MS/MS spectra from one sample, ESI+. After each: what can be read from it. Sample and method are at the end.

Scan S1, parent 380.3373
195.123 100 C8H19O5+
363.312 56 C20H43O5+ (NH3 lost)
380.338 24 C20H46NO5+ precursor
133.086 19
89.060 17
320.199 13
177.112 6
151.096 4 C6H15O4+
What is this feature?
[M+NH4]+ of C20H42O5; probably 3,6,9,12-Tetraoxatetracosan-1-ol, CCCCCCCCCCCCOCCOCCOCCOCCO or a near isomer. Likely class: Organooxygen compounds. Estimated probability 0.79. Retention time: 109 s.
Ranked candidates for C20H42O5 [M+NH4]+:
- 3,6,9,12-Tetraoxatetracosan-1-ol, CCCCCCCCCCCCOCCOCCOCCOCCO (0.79)
- 2-[2-[2-[2-(3-methylundecoxy)ethoxy]ethoxy]ethoxy]ethanol, CCCCCCCCC(C)CCOCCOCCOCCOCCO (0.04)
- none of these (0.17)

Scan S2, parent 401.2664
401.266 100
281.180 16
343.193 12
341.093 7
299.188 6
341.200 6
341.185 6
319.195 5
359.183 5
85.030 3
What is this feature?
Ion formula probably C20H42KO5+. This ion alone may not settle the call. Retention time: 111 s.

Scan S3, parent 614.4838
614.487 100 C31H68NO10+ precursor
415.256 46 C18H39O10+
133.086 15 C6H13O3+
177.112 8 C8H17O4+
597.458 6 C31H65O10+ (NH3 lost)
89.060 5 C4H9O2+
221.138 3 C10H21O5+
371.229 2 C16H35O9+
327.203 2 C14H31O8+
265.165 1
What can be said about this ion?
Likely formula C31H64O10 ([M+NH4]+, ion C31H68NO10+). Estimated probability 0.85. Retention time: 112 s.
Ranked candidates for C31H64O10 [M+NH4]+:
- CCCCCCCCCCCCCOCCOCCOCCOCCOCCOCCOCCOCCOCCO (0.05)
- CCCCCCCC(CCCCC)OCCOCCOCCOCCOCCOCCOCCOCCOCCO (0.05)
- CCCCCCCCCCCC(C)OCCOCCOCCOCCOCCOCCOCCOCCOCCO (in silico) (0.03)
- none of these (0.87)

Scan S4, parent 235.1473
220.124 100
235.148 64 C18H19+ precursor
205.100 37 C16H13+ (C2H6 lost)
179.106 10
219.116 9 C17H15+ (CH4 lost)
203.085 6
204.091 4
189.072 3
190.077 3
Which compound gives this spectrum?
Ion formula probably C18H19+. Estimated probability 0.70. Retention time: 113 s.

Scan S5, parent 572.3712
572.372 100 C30H55NO7P+ precursor
184.073 20 C5H15NO4P+
554.361 8 C30H53NO6P+ (H2O lost)
373.234 5 C16H38O7P+
372.232 4 C19H35NO4P+
104.107 4 C5H14NO+
133.086 2
371.229 2
555.435 1
89.060 1
What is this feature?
Likely formula C30H54NO7P ([M+H]+, ion C30H55NO7P+). Likely class: Glycerophospholipids. Estimated probability 0.81. Retention time: 114 s.

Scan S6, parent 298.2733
298.275 100 C18H36NO2+ precursor
281.249 53 C18H33O2+ (NH3 lost)
263.234 30 C18H31O+ (H2O + NH3 lost)
187.000 26
245.226 25 C18H29+ (2 H2O + NH3 lost)
130.937 18
175.149 12
243.063 11
119.085 9 C9H11+
57.073 7
Which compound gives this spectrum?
Ion formula probably C18H36NO2+. Estimated probability 0.83. Retention time: 116 s.

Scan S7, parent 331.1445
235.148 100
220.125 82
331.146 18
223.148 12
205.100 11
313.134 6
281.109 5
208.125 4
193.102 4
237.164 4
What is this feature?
Ranked ion formulas (unconfirmed): C19H24O3P+, score 0.10. Retention time: 119 s.

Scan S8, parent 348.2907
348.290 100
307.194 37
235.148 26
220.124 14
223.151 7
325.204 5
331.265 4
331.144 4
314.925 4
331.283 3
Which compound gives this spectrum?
Ion formula probably C22H38NO2+. A better scan would help confirm this. Retention time: 120 s.

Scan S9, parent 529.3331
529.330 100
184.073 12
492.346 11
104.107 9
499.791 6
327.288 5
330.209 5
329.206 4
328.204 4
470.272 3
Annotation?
Low-mass fragments fit 104.107 C5H14NO+. Often a marker: 104.107 (choline); isomers are possible. Retention time: 124 s.

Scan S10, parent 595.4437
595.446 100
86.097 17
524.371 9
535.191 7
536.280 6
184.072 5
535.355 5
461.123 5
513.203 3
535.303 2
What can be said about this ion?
Low-mass fragments fit 86.097 C5H12N+. Retention time: 126 s.

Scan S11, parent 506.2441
489.216 100 C23H39O7P2+ (NH3 lost)
377.091 89 C15H23O7P2+
433.154 52 C19H31O7P2+ (C4H11N lost)
321.029 34 C11H15O7P2+
506.243 18 C23H42NO7P2+ precursor
147.020 12 C5H8O3P+
241.062 2
487.360 2
175.015 2
Best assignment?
Likely formula C23H38O7P2 ([M+NH4]+, ion C23H42NO7P2+). Estimated probability 0.81. Retention time: 127 s.
Ranked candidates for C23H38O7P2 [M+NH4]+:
- CC(C)(C)c1cc(C(C)(C)C)c(OP2OCC3(CO2)COP(=O)(O)OC3)c(C(C)(C)C)c1 (in silico) (0.18)
- none of these (0.82)

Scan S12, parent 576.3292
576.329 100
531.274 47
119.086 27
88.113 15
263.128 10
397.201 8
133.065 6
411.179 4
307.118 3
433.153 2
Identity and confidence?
Ranked ion formulas (unconfirmed): C28H51NO9P+, score 0.18. Low-mass fragments fit 119.086 C9H11+, 88.113 C5H14N+. Retention time: 127 s.

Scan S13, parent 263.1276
263.128 100 C15H19O4+ precursor
69.035 11
83.050 11 C5H7O+
85.029 8 C4H5O2+
135.080 8 C9H11O+
129.054 7 C6H9O3+
111.044 7 C6H7O2+
119.086 4 C9H11+
55.057 4
107.087 4 C8H11+
What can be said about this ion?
Composition C15H19O4+; not identified further. Estimated probability 0.97. Retention time: 129 s.

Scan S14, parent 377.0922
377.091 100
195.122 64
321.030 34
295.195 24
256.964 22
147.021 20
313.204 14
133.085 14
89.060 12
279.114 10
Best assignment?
Likely iron adduct ion: FeC17H23NO5+. A better scan would help confirm this. Estimated probability 0.80. Retention time: 129 s.

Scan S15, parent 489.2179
377.092 100 C15H23O7P2+
489.218 55 C23H39O7P2+ precursor
321.030 43 C11H15O7P2+
433.155 40 C19H31O7P2+ (C4H8 lost)
147.020 18 C5H8O3P+
241.063 4
175.016 3
What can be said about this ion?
Ion formula probably C23H39O7P2+. This ion alone may not settle the call. Estimated probability 0.79. Retention time: 130 s.

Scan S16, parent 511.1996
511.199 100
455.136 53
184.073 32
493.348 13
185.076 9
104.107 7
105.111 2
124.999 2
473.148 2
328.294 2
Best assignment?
Losses from the precursor: C4H8 to 455.136. Low-mass fragments fit 104.107 C5H14NO+. Retention time: 130 s.

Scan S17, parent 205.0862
149.022 100 C8H5O3+ (C4H8 lost)
121.028 10 C7H5O2+ (C5H8O lost)
162.130 6
189.065 6
121.069 3
65.039 3
111.043 3
145.052 2
Which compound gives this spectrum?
[M+H-H2O]+ of C12H14O4; probably Monobutyl phthalate, CCCCOC(=O)c1ccccc1C(=O)O or a near isomer. Likely class: Benzene and substituted derivatives. Estimated probability 0.84. Retention time: 131 s.
Ranked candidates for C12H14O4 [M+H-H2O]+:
- Monobutyl phthalate, CCCCOC(=O)c1ccccc1C(=O)O (0.44)
- none of these (0.56)

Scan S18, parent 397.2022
119.085 100 C9H11+
397.201 95 C24H29O5+ precursor
296.197 25
263.127 14 C15H19O4+
133.064 10 C9H9O+
135.079 8 C9H11O+
314.208 8
295.193 6
207.101 4 C12H15O3+
313.204 3
What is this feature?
Ion formula probably C24H29O5+. Estimated probability 0.66. Retention time: 132 s.
Ranked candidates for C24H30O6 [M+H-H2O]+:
- Dimethyldibenzylidene sorbitol, Cc1ccc(C2OC3COC(c4ccc(C)c(C)c4)OC3C(C(O)CO)O2)cc1C (0.17)
- none of these (0.83)

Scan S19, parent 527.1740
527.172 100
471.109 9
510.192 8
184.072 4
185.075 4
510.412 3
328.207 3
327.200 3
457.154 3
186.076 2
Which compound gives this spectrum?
Losses from the precursor: C4H8 to 471.109. Retention time: 132 s.

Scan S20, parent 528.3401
528.342 100 C26H52NNaO6P+ precursor
469.266 48 C23H43NaO6P+ (C3H9N lost)
472.111 6
511.192 4
104.106 4 C5H14NO+
339.285 3 C19H40NaO3+
511.404 2
468.308 2
526.682 2
186.073 2
What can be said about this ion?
Likely formula C26H52NO6P ([M+Na]+, ion C26H52NNaO6P+). Likely class: Glycerophospholipids. Estimated probability 0.95. Retention time: 133 s.

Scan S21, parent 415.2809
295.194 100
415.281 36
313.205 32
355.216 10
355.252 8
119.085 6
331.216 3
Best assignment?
Ion formula probably C21H44KO5+. This ion alone may not settle the call. Some main peaks are unassigned, so the spectrum may be mixed. Retention time: 134 s.

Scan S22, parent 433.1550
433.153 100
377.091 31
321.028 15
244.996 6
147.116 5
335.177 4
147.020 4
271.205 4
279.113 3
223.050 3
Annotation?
Ranked ion formulas (unconfirmed): C20H25N4O5S+, score 0.21. Losses from the precursor: C4H8 to 377.091, H3PO4 to 335.177. Retention time: 134 s.

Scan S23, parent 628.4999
628.500 100 C32H70NO10+ precursor
415.254 37 C18H39O10+
133.085 11 C6H13O3+
177.111 6 C8H17O4+
546.354 5
89.061 4 C4H9O2+
611.474 4 C32H67O10+ (NH3 lost)
371.230 2 C16H35O9+
221.138 2 C10H21O5+
487.279 2
Annotation?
Likely formula C32H66O10 ([M+NH4]+, ion C32H70NO10+). Estimated probability 0.84. Retention time: 135 s.
Ranked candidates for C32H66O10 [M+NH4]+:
- CCCCCCCCCCCCCCOCCOCCOCCOCCOCCOCCOCCOCCOCCO (0.44)
- CCCCCCCCCCCCC(C)OCCOCCOCCOCCOCCOCCOCCOCCOCCO (in silico) (0.03)
- none of these (0.53)

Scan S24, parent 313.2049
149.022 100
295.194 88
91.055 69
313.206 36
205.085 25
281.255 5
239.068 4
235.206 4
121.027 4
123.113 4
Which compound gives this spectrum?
Losses from the precursor: H2O to 295.194. Low-mass fragments fit 91.055 C7H7+. Often a marker: 91.055 (benzyl or tropylium); isomers are possible. Retention time: 137 s.

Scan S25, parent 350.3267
151.096 100 C6H15O4+
333.300 29 C19H41O4+ (NH3 lost)
89.060 22
350.327 18 C19H44NO4+ precursor
133.086 9
Which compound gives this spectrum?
Tentatively 2-[2-(2-tridecoxyethoxy)ethoxy]ethanol, CCCCCCCCCCCCCOCCOCCOCCO or a related isomer (C19H40O4, [M+NH4]+). Estimated probability 0.51. Retention time: 137 s.
Ranked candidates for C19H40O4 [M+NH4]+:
- 2-[2-(2-tridecoxyethoxy)ethoxy]ethanol, CCCCCCCCCCCCCOCCOCCOCCO (0.51)
- none of these (0.49)

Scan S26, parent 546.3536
546.354 100 C26H54NNaO7P+ precursor
487.280 50 C23H45NaO7P+ (C3H9N lost)
341.305 21 C21H41O3+
146.981 15 C2H5NaO4P+
86.097 2
544.601 1
363.287 1
285.279 1
Identity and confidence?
Probably LPC 18:0, C26H54NO7P, as [M+Na]+. Estimated probability 0.74. Retention time: 137 s.

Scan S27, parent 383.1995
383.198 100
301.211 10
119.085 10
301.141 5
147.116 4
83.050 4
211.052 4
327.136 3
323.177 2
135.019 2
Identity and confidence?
Losses from the precursor: C4H8 to 327.136, C2H4O2 to 323.177. Retention time: 139 s.

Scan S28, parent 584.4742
584.473 100 C30H66NO9+ precursor
371.228 50 C16H35O9+
133.086 16 C6H13O3+
177.111 9 C8H17O4+
567.446 7 C30H63O9+ (NH3 lost)
89.060 6 C4H9O2+
327.202 3 C14H31O8+
283.174 2 C12H27O7+
221.138 2 C10H21O5+
265.164 1
Identity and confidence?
Likely formula C30H62O9 ([M+NH4]+, ion C30H66NO9+). Estimated probability 0.81. Retention time: 140 s.
Ranked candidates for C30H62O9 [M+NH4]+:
- CCCCCCCCCCCCCCOCCOCCOCCOCCOCCOCCOCCOCCO (0.43)
- CCCCCCCCCCCCC(C)OCCOCCOCCOCCOCCOCCOCCOCCO (in silico) (0.05)
- none of these (0.52)

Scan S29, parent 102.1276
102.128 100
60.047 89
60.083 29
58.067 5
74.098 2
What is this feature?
Ion formula probably C6H16N+. Retention time: 142 s.

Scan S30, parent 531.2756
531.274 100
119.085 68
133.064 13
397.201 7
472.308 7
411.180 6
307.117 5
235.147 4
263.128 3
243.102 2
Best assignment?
Ranked ion formulas (unconfirmed): C33H39O6+, score 0.35. Low-mass fragments fit 119.085 C9H11+. Retention time: 142 s.

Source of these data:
Run type: pooled QC
Study: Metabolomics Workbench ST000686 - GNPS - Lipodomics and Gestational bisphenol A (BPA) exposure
